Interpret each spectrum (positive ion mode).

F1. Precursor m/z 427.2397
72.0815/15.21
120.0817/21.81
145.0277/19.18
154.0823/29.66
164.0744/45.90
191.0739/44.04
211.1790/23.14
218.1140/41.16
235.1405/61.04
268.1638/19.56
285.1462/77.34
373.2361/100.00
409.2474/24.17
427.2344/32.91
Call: Fragments with one fitting formula: 120.0817 C8H10N+, 72.0815 C4H10N+. Often a marker: 120.0817 (phenylalanine immonium); isomers are possible. It comes off at 963 s.

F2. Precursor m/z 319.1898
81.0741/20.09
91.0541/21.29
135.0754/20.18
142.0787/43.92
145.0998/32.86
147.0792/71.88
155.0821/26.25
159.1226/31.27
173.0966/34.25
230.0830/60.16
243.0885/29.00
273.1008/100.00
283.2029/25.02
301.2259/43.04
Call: Tentative composition C19H27O4+. Much of the strong signal is not assigned to this ion. It comes off at 925 s.

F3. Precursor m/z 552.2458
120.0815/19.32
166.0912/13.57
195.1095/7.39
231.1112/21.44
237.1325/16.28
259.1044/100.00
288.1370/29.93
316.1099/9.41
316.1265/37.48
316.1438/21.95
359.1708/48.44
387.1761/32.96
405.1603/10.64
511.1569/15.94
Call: Fragments with one fitting formula: 120.0815 C8H10N+. Often a marker: 120.0815 (phenylalanine immonium); isomers are possible. It comes off at 958 s.

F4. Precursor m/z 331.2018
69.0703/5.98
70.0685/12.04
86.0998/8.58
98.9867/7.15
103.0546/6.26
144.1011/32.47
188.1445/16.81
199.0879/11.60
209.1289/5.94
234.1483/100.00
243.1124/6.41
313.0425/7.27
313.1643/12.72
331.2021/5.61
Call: Fragments with one fitting formula: 103.0546 C8H7+, 69.0703 C5H9+. Formula candidates: C19H27N2O3+ (score 0.25, explains 62%). It comes off at 945 s.

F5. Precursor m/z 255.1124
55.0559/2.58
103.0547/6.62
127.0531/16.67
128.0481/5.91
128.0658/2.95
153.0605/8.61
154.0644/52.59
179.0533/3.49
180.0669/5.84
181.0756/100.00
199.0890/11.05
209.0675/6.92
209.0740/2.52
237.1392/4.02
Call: Fragments with one fitting formula: 103.0547 C8H7+. Formula candidates: C15H15N2O2+ (score 0.68, explains 45%). The first would be C15H14N2O2 as [M+H]+. It comes off at 940 s.

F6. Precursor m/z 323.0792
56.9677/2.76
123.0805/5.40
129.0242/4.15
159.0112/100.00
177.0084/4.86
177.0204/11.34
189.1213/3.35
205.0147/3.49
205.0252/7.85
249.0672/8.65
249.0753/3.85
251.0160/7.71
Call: Formula candidates: C13H15N4O4S+ (score 0.20, explains 87%). It comes off at 940 s.

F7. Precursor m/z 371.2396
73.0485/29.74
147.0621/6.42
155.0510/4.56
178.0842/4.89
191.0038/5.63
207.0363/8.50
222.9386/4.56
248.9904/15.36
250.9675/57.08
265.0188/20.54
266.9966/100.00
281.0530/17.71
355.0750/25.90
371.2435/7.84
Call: Likely siloxane background ion. Estimated probability 0.95. It comes off at 942 s.

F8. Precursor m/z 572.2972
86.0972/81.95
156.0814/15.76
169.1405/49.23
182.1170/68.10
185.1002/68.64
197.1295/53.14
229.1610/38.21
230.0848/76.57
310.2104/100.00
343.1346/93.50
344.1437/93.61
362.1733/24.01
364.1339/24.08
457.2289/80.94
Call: Ion C29H40N5O7+, likely [M+H]+ of C29H39N5O7; structure open. What was isolated is the M+2 isotope of that ion. Estimated probability 0.78. It comes off at 969 s.

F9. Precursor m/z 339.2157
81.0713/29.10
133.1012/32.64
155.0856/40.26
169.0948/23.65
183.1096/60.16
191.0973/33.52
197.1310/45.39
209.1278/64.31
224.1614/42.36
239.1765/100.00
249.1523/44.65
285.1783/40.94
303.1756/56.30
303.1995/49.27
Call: Assigned ions: 155.0856 C12H11+, 133.1012 C10H13+. Tentative composition C19H31O5+. Much of the strong signal is not assigned to this ion. It comes off at 956 s.

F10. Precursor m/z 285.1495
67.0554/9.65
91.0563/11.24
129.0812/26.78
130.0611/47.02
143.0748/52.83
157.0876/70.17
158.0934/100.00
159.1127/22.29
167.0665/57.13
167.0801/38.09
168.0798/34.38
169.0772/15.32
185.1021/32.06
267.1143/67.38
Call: Fragments with one fitting formula: 67.0554 C5H7+. It comes off at 937 s.

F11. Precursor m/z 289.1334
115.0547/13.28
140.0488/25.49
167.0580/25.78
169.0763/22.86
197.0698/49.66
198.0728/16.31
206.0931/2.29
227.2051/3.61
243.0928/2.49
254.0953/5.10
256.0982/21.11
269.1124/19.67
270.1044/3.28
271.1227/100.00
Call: Losses from the precursor: H2O to 271.1227. Ion C19H17N2O+, likely [M+H]+ of C19H16N2O; structure open. A better scan would help confirm this. Estimated probability 0.86. It comes off at 970 s.
Ranked candidates for C19H16N2O [M+H]+: OC(Cc1ccccc1)c1nccc2c1[nH]c1ccccc12 (in silico): 0.15 | other: 0.85

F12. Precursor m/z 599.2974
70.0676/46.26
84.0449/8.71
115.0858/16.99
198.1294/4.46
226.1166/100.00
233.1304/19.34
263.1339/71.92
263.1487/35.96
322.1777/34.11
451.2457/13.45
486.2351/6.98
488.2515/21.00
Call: Fragments with one fitting formula: 115.0858 C5H11N2O+, 84.0449 C4H6NO+. It comes off at 951 s.

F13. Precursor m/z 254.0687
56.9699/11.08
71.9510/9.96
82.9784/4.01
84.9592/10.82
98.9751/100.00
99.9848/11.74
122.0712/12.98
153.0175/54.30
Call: Formula candidates: C8H16NO6S+ (score 0.21, explains 57%). It comes off at 963 s.

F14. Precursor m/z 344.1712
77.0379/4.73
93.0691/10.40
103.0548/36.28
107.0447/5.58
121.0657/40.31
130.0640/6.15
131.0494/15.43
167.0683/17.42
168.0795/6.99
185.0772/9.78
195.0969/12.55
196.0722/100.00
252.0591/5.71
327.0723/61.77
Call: Fragments with one fitting formula: 121.0657 C8H9O+, 103.0548 C8H7+. It comes off at 921 s.

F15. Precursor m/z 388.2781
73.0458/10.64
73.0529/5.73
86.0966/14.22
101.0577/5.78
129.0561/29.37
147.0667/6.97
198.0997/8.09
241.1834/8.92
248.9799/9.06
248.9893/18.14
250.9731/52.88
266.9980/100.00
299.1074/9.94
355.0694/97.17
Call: Likely siloxane background ion. Estimated probability 0.95. It comes off at 933 s.

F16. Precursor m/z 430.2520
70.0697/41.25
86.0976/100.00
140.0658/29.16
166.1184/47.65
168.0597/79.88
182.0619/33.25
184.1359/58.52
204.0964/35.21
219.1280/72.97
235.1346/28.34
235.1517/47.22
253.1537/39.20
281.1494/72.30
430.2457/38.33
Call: Fragments with one fitting formula: 86.0976 C5H12N+. Often a marker: 86.0976 (leucine or isoleucine immonium); isomers are possible. It comes off at 939 s.

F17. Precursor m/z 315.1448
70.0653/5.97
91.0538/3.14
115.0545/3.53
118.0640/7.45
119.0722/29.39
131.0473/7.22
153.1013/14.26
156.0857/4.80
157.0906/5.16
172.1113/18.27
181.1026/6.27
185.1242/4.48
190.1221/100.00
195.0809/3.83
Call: Fragments with one fitting formula: 70.0653 C4H8N+. Formula candidates: C16H19N4O3+ (score 0.51, explains 63%). The first would be C16H18N4O3 as [M+H]+. It comes off at 944 s.

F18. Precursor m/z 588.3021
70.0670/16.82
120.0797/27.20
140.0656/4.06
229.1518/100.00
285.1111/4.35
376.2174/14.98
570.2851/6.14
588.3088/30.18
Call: No annotation. It comes off at 947 s.

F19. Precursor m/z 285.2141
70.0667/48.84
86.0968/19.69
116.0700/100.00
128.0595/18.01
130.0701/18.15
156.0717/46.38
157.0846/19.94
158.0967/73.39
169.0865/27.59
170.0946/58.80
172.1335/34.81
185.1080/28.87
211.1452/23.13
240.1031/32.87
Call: Fragments with one fitting formula: 86.0968 C5H12N+. Often a marker: 86.0968 (leucine or isoleucine immonium); isomers are possible. It comes off at 942 s.

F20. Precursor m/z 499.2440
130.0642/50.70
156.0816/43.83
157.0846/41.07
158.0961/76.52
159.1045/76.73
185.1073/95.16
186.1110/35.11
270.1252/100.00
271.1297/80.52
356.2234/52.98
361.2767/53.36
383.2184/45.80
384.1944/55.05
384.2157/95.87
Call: Fragments with one fitting formula: 158.0961 C11H12N+, 156.0816 C11H10N+. It comes off at 931 s.

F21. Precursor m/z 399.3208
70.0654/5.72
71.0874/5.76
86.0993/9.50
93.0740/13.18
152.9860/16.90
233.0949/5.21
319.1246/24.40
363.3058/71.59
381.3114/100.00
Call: Losses from the precursor: H2O to 381.3114. Fragments with one fitting formula: 70.0654 C4H8N+. It comes off at 933 s.

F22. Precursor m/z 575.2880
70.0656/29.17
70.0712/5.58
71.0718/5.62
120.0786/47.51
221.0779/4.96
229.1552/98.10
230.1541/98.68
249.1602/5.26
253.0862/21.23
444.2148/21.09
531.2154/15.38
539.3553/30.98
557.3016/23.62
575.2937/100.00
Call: Ion C28H40N5O8+, likely [M+H]+ of C28H39N5O8; structure open. What was isolated is the M+1 isotope of that ion. Estimated probability 0.81. It comes off at 922 s.

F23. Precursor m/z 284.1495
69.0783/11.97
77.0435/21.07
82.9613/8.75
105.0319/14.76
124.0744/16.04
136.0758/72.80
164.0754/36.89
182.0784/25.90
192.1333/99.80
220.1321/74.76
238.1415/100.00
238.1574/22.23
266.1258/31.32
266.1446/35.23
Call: Tentative composition C14H22NO5+. It comes off at 950 s.

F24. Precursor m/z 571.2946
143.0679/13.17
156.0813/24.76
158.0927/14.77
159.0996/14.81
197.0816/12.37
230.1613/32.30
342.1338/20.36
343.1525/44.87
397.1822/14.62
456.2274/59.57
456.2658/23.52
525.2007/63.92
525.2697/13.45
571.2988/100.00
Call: Ion C29H40N5O7+, likely [M+H]+ of C29H39N5O7; structure open. What was isolated is the M+1 isotope of that ion. Estimated probability 0.87. It comes off at 958 s.

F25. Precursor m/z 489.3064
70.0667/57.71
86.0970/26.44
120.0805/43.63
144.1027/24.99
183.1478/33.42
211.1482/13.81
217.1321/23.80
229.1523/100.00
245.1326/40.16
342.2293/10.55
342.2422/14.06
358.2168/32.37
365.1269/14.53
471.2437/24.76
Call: Fragments with one fitting formula: 144.1027 C7H14NO2+, 120.0805 C8H10N+, 86.0970 C5H12N+. Often a marker: 120.0805 (phenylalanine immonium), 86.0970 (leucine or isoleucine immonium); isomers are possible. It comes off at 961 s.

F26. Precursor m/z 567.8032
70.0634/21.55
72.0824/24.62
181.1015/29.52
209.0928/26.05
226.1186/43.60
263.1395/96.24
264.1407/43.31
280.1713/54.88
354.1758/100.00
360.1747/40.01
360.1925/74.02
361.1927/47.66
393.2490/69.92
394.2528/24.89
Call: No annotation. It comes off at 951 s.

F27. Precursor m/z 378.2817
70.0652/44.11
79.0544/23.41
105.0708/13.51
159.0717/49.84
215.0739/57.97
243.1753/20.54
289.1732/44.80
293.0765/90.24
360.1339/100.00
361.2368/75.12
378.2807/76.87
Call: Fragments with one fitting formula: 105.0708 C8H9+, 79.0544 C6H7+, 70.0652 C4H8N+. Often a marker: 70.0652 (proline immonium); isomers are possible. It comes off at 966 s.

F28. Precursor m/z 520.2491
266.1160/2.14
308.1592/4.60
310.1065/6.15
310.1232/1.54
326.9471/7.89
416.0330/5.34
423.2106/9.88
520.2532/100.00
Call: Tentative composition C26H35N5NaO5+. Another ion of the same compound would help confirm this. It comes off at 932 s.

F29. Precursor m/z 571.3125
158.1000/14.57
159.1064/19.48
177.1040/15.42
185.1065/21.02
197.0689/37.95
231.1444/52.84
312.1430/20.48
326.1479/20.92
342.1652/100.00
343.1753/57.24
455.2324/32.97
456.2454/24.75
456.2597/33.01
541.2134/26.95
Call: Tentative composition C29H41N6O6+. What was isolated is the M+2 isotope of that ion. Estimated probability 0.67. It comes off at 943 s.

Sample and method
Source given for the study: vinegar
Instrument: Agilent 5977B,  TripleTOF5600
Material: commercial vinegar
Project: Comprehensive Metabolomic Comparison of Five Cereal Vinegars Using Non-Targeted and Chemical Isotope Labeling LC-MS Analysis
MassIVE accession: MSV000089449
